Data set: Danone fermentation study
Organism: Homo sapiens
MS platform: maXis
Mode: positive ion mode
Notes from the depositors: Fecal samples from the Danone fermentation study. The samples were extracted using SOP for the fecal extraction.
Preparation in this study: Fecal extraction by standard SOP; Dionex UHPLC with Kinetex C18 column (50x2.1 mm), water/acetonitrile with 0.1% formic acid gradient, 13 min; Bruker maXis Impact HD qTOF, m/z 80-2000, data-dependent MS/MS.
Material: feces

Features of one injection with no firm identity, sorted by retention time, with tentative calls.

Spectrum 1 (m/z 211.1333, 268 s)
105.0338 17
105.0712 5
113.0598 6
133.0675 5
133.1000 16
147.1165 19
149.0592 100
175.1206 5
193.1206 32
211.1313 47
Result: Tentatively Jasmonic acid, CCC=CCC1C(=O)CCC1CC(=O)O or a related isomer (C12H18O3, [M+H]+). A better scan would help confirm this.
Chance of each structure for C12H18O3 [M+H]+: 48% Jasmonic acid, CCC=CCC1C(=O)CCC1CC(=O)O | 52% none of these
Peak formulas, by exact mass: 105.0338 C7H5O+ | 113.0598 C6H9O2+ (C6H10O lost) | 147.1165 C11H15+ (CH2O2 + H2O lost) | 149.0592 C9H9O2+ (C3H10O lost) | 211.1313 C12H19O3+ precursor

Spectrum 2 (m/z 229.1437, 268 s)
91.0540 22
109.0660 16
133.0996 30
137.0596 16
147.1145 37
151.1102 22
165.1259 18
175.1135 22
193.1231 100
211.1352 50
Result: The ion is C12H21O4+. This ion alone may not settle the call.

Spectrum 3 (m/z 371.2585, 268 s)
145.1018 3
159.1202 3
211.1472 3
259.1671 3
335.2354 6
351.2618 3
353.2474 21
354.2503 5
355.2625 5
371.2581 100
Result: The ion is C24H35O3+.

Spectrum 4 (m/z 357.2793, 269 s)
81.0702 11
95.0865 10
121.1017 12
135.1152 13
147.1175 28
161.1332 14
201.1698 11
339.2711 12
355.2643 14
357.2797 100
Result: The ion is C24H37O2+.

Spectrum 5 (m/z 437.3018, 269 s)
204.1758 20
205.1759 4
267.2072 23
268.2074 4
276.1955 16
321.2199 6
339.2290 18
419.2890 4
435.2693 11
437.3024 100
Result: Tentative composition C24H41N2O5+.
Peak formulas, by exact mass: 204.1758 C14H22N+ | 267.2072 C15H27N2O2+ | 276.1955 C17H26NO2+ | 339.2290 C18H31N2O4+ (C6H10O lost) | 419.2890 C24H39N2O4+ (H2O lost) | 437.3024 C24H41N2O5+ precursor

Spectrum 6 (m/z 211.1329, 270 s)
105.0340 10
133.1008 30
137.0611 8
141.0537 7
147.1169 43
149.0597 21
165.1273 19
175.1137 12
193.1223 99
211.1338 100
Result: The ion is C12H19O3+. A better scan would help confirm this.
Peak formulas, by exact mass: 105.0340 C7H5O+ | 133.1008 C10H13+ (C2H6O3 lost) | 147.1169 C11H15+ (CH2O2 + H2O lost) | 149.0597 C9H9O2+ (C3H10O lost) | 165.1273 C11H17O+ (CH2O2 lost) | 193.1223 C12H17O2+ (H2O lost) | 211.1338 C12H19O3+ precursor

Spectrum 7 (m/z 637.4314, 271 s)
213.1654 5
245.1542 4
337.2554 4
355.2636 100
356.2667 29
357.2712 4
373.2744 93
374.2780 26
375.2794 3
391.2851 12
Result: Tentative composition C36H61O9+.
Peak formulas, by exact mass: 245.1542 C16H21O2+ | 355.2636 C24H35O2+ | 373.2744 C24H37O3+ | 391.2851 C24H39O4+

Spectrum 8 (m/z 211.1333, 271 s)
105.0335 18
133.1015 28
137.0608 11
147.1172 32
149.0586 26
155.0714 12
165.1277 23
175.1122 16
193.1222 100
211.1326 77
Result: Likely formula C12H18O3 ([M+H]+, ion C12H19O3+).
Peak formulas, by exact mass: 105.0335 C7H5O+ | 133.1015 C10H13+ (C2H6O3 lost) | 137.0608 C8H9O2+ (C4H10O lost) | 147.1172 C11H15+ (CH2O2 + H2O lost) | 155.0714 C8H11O3+ (C4H8 lost) | 165.1277 C11H17O+ (CH2O2 lost) | 175.1122 C12H15O+ (2 H2O lost) | 193.1222 C12H17O2+ (H2O lost) | 211.1326 C12H19O3+ precursor

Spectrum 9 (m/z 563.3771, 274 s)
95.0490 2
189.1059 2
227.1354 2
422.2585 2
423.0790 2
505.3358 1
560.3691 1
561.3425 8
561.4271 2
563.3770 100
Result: The ion is C27H56NaO10+. This ion alone may not settle the call.

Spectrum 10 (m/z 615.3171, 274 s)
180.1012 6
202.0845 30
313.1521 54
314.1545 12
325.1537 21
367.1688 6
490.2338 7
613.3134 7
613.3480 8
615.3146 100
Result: Tentative composition C33H44N4NaO6+.
Chance of each structure for C33H44N4O6 [M+Na]+: 46% Urobilinogen, CCC1=C(C)C(Cc2[nH]c(Cc3[nH]c(CC4NC(=O)C(C)=C4CC)c(C)c3CCC(=O)O)c(CCC(=O)O)c2C)NC1=O | 54% none of these
Peak formulas, by exact mass: 180.1012 C10H14NO2+ | 202.0845 C10H13NNaO2+ | 615.3146 C33H44N4NaO6+ precursor

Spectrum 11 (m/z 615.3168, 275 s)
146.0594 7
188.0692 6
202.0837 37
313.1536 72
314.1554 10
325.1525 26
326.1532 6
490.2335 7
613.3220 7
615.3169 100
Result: [M+Na]+ of C33H44N4O6, probably Urobilinogen, CCC1=C(C)C(Cc2[nH]c(Cc3[nH]c(CC4NC(=O)C(C)=C4CC)c(C)c3CCC(=O)O)c(CCC(=O)O)c2C)NC1=O. Likely class: Tetrapyrroles and derivatives.
Chance of each structure for C33H44N4O6 [M+Na]+: 70% Urobilinogen, CCC1=C(C)C(Cc2[nH]c(Cc3[nH]c(CC4NC(=O)C(C)=C4CC)c(C)c3CCC(=O)O)c(CCC(=O)O)c2C)NC1=O | 8% CCC1=C(C)C(Cc2[nH]c(Cc3[nH]c(CC4NC(=O)C(CC)=C4C)c(C)c3CCC(=O)O)c(CCC(=O)O)c2C)NC1=O | 22% none of these
Peak formulas, by exact mass: 146.0594 C9H8NO+ | 202.0837 C10H13NNaO2+ | 325.1525 C17H22N2NaO3+ | 615.3169 C33H44N4NaO6+ precursor

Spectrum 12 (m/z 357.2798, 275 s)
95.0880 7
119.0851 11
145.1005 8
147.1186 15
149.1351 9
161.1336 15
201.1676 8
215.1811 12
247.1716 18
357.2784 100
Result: The ion is C24H37O2+.

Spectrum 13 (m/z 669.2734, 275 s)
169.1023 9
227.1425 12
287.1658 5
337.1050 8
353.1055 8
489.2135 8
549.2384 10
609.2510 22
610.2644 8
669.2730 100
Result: Tentative composition C30H46NaO15+.
Peak formulas, by exact mass: 227.1425 C16H19O+ | 353.1055 C11H22NaO11+ | 609.2510 C28H42NaO13+ (C2H4O2 lost) | 610.2644 C30H42O13+• | 669.2730 C30H46NaO15+ precursor

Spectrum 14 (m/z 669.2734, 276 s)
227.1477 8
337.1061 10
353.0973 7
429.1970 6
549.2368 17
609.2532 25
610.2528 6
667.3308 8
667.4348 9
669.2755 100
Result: Tentative composition C30H46NaO15+.
Peak formulas, by exact mass: 429.1970 C17H33O12+ | 609.2532 C28H42NaO13+ (C2H4O2 lost) | 669.2755 C30H46NaO15+ precursor

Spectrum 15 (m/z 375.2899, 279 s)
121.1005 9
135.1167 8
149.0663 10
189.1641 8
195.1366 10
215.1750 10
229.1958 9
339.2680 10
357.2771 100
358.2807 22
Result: The ion is C24H39O3+.

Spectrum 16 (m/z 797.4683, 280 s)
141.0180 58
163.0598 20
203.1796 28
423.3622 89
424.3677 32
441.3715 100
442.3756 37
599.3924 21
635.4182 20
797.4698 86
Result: Tentatively Soyasaponin III, CC1(C)CC(O)C2(C)CCC3(C)C(=CCC4C5(C)CCC(OC6OC(C(=O)O)C(O)C(O)C6OC6OC(CO)C(O)C(O)C6O)C(C)(CO)C5CCC43C)C2C1 or a related isomer (C42H68O14, [M+H]+).
Chance of each structure for C42H68O14 [M+H]+: 67% Soyasaponin III, CC1(C)CC(O)C2(C)CCC3(C)C(=CCC4C5(C)CCC(OC6OC(C(=O)O)C(O)C(O)C6OC6OC(CO)C(O)C(O)C6O)C(C)(CO)C5CCC43C)C2C1 | 7% CC1(C)CC2C3=CCC4C5(C)CCC(OC6OC(C(=O)O)C(O)C(O)C6OC6OC(CO)C(O)C(O)C6O)C(C)(CO)C5CCC4(C)C3(C)CCC2(C)CC1O | 26% none of these
Peak formulas, by exact mass: 141.0180 C6H5O4+ | 163.0598 C6H11O5+ | 203.1796 C15H23+ | 423.3622 C30H47O+ | 441.3715 C30H49O2+ | 599.3924 C36H55O7+ | 635.4182 C36H59O9+ | 797.4698 C42H69O14+ precursor

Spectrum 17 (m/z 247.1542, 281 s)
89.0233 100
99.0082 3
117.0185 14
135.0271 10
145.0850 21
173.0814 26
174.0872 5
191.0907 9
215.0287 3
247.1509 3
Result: Likely formula C12H22O5 ([M+H]+, ion C12H23O5+). A better scan would help confirm this.
Chance of each structure for C12H22O5 [M+H]+: 17% dibutyl (s)-malate, CCCCOC(=O)CC(O)C(=O)OCCCC | 5% butyl 2-(2-butoxy-2-oxoethoxy)acetate, CCCCOC(=O)COCC(=O)OCCCC | 78% none of these
Peak formulas, by exact mass: 89.0233 C3H5O3+ | 117.0185 C4H5O4+ | 173.0814 C8H13O4+ (C4H10O lost) | 191.0907 C8H15O5+ (C4H8 lost)

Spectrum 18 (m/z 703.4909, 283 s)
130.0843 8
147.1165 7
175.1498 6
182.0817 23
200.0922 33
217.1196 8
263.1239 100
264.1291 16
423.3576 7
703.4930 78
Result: Low-mass fragments fit 147.1165 C11H15+.

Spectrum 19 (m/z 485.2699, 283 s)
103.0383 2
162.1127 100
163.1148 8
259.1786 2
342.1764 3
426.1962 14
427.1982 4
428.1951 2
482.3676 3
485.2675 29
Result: Losses from the precursor: C3H9N to 426.1962. Low-mass fragments fit 162.1127 C7H16NO3+.

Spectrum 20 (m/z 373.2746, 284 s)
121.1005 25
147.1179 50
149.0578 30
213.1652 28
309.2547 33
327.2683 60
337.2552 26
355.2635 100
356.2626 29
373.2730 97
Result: The ion is C24H37O3+.

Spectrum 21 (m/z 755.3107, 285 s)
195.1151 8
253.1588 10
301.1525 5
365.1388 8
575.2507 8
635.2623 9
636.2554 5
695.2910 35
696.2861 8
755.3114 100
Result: The ion is C34H52NaO17+. A better scan would help confirm this.
Peak formulas, by exact mass: 253.1588 C18H21O+ | 365.1388 C22H21O5+ | 575.2507 C21H44NaO16+ | 755.3114 C34H52NaO17+ precursor

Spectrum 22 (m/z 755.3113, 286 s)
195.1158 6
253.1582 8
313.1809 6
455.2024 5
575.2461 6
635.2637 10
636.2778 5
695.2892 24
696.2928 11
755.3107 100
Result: The ion is C34H52NaO17+. A better scan would help confirm this.

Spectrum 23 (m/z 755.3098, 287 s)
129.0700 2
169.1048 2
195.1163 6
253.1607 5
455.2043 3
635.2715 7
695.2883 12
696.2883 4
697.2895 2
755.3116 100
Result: Tentative composition C34H52NaO17+. A better scan would help confirm this.
Peak formulas, by exact mass: 129.0700 C10H9+ | 195.1163 C15H15+ | 455.2043 C24H32NaO7+ | 635.2715 C32H43O13+ | 695.2883 C32H48NaO15+ (C2H4O2 lost) | 755.3116 C34H52NaO17+ precursor

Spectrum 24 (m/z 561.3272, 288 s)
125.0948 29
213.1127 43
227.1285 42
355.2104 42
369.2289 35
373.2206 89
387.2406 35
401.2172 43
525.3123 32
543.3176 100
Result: Tentative composition C28H49O11+.

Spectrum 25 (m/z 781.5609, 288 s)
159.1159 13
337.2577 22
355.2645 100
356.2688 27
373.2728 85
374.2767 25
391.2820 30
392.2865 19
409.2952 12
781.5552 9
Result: Tentative composition C48H77O8+. A better scan would help confirm this.
Peak formulas, by exact mass: 337.2577 C17H37O6+ | 355.2645 C24H35O2+ | 373.2728 C24H37O3+ | 409.2952 C24H41O5+ | 781.5552 C48H77O8+ precursor

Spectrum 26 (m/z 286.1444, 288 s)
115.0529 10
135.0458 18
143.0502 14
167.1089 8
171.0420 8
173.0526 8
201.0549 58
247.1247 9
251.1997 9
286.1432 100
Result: The ion is C17H20NO3+.

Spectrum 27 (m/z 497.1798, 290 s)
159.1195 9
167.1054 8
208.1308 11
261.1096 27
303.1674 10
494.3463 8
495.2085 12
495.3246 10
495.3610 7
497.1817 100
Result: Tentative composition C25H30NaO9+. A better scan would help confirm this.

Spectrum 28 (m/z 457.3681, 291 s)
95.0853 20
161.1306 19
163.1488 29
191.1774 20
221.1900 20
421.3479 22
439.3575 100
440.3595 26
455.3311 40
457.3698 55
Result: The ion is C30H49O3+.

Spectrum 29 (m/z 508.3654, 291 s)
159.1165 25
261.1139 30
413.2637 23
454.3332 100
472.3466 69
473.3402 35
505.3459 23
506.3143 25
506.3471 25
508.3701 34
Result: Tentative composition C29H50NO6+. A better scan would help confirm this.

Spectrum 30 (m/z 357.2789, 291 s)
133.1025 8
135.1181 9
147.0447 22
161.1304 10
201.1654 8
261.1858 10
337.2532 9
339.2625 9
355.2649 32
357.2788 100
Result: The ion is C24H37O2+.
